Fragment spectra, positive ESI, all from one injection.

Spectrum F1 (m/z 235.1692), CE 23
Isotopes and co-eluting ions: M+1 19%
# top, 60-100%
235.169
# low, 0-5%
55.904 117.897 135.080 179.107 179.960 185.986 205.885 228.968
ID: Ion formula probably C15H23O2+. Retention time: 320 s.

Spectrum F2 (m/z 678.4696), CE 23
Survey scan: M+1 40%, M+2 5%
# top, 60-100%
184.073 [C5H15NO4P+]
# high, 25-60%
678.469 [C35H69NO9P+ precursor]
ID: Ion formula probably C35H69NO9P+. Confidence 0.60. Retention time: 323 s.

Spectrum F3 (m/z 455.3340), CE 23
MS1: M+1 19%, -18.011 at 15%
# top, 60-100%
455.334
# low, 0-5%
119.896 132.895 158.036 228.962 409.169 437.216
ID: Ion formula probably C30H45O3+. The selected precursor is its M+2 isotope peak. Retention time: 327 s.

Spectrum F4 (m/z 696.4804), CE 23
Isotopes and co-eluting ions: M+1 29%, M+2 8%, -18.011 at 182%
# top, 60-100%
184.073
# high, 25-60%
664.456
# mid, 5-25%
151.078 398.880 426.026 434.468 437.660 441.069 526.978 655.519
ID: Ion formula probably C35H71NO10P+. Retention time: 320 s.

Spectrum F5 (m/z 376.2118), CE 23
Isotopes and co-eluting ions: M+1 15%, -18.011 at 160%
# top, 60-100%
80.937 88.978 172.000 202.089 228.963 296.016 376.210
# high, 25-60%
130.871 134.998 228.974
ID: Ion formula probably C21H30NO5+. This ion alone may not settle the call. Some main peaks are unassigned, so the spectrum may be mixed. Retention time: 324 s.

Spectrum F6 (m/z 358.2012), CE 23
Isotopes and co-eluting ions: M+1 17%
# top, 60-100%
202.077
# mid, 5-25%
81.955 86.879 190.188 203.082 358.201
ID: Ion formula probably C21H28NO4+. This scan alone may not settle the call. Retention time: 325 s.

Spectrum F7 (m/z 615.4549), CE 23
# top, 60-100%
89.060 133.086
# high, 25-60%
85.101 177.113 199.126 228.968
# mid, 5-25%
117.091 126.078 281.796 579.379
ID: No confident match or formula. The spectrum may be mixed. Retention time: 324 s.

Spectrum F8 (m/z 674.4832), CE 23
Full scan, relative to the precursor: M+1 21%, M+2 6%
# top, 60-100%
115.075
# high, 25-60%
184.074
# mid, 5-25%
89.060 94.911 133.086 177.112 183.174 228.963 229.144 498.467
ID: No confident match or formula. Retention time: 323 s.

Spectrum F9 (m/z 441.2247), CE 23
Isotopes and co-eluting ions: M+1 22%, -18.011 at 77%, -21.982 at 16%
# top, 60-100%
441.225 [C24H34NaO6+ precursor]
# mid, 5-25%
202.078 [C16H10+•]
# low, 0-5%
188.976 252.292 338.408 353.724
ID: Ion formula probably C24H34NaO6+. This ion alone may not settle the call. Confidence 0.69. Retention time: 325 s.

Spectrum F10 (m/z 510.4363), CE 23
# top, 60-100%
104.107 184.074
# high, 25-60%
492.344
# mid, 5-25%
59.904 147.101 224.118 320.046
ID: No annotation. The spectrum may be mixed. Retention time: 321 s.

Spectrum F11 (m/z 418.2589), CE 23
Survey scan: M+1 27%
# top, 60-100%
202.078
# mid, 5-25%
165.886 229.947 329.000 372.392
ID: Tentative formulas, best first: C24H36NO5+ (41% of fragment height). Retention time: 325 s.

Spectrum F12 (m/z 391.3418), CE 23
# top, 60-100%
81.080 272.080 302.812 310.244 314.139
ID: Composition C22H47O5+; not identified further. This scan alone may not settle the call. Some main peaks are unassigned, so the spectrum may be mixed. The spectrum may be mixed. Retention time: 319 s.

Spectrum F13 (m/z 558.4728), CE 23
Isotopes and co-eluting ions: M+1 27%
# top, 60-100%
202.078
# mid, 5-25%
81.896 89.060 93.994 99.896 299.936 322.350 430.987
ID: Composition C32H64NO6+; not identified further. This scan alone may not settle the call. Retention time: 324 s.

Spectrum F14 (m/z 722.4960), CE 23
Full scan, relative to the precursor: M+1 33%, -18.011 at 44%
# top, 60-100%
184.073 [C5H15NO4P+] 202.077
# high, 25-60%
690.471 [C36H69NO9P+ (CH4O lost)]
# mid, 5-25%
228.961 521.748 708.383 713.423 722.500 [C37H73NO10P+ precursor]
ID: Ion formula probably C37H73NO10P+. Class: Glycerophospholipids. Confidence 0.54. Retention time: 326 s.

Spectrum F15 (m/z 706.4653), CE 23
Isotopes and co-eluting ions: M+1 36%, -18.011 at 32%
# top, 60-100%
184.073 [C5H15NO4P+]
# high, 25-60%
706.463 [C36H69NO10P+ precursor]
# low, 0-5%
180.216 236.184 294.870 340.360 360.710 473.239 632.535 640.313
ID: Likely formula C36H68NO10P ([M+H]+, ion C36H69NO10P+). Class: Glycerophospholipids. Confidence 0.76. Retention time: 318 s.

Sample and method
Sample origin: Homo sapiens
MS platform: Thermo Orbitrap Exploris 240
Study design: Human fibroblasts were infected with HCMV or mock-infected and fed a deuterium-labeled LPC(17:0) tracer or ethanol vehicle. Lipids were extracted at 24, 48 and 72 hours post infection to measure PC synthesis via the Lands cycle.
Sample metadata: strain: HFF-hTERT fibroblasts; material: cultured fibroblast cells; time: 24 hours post infection; treatment: HCMV infection (TB40/E-GFP); sample source: Primary human fibroblast cells (HFF)
Study: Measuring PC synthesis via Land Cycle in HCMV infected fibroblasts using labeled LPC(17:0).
